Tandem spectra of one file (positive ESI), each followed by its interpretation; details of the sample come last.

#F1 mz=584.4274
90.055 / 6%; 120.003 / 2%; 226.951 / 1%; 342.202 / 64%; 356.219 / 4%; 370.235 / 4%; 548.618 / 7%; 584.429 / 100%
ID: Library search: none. No confident formula. Low-mass fragments fit 90.055 C3H8NO2+. It comes off at 11.8 min.

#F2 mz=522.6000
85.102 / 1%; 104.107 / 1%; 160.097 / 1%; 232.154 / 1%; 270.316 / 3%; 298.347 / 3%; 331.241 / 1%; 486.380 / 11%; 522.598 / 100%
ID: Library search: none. No confident formula. Low-mass fragments fit 160.097 C7H14NO3+, 104.107 C5H14NO+, 85.102 C6H13+. It comes off at 12.0 min.

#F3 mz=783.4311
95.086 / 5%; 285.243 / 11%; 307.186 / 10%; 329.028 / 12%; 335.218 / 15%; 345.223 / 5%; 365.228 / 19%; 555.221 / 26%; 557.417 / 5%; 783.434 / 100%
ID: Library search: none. No confident formula. Low-mass fragments fit 95.086 C7H11+. It comes off at 13.1 min.

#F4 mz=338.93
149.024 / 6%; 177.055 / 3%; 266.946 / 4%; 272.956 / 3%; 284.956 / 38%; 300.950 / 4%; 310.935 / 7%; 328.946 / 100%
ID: Likely inorganic or metal-containing ion. It comes off at 14.1 min.

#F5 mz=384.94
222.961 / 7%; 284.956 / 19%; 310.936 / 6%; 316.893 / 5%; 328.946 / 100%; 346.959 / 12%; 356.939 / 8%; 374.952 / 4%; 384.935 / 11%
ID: Likely inorganic or metal-containing ion. It comes off at 14.3 min.

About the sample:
Species named by the depositors: Pseudonitzschia
Instrument: Q-Exactive
Extract: unfiltered
Setting: coastal seawater site
Material: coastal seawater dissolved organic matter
Title: Pseudonitzschia Metabolomes
Keywords: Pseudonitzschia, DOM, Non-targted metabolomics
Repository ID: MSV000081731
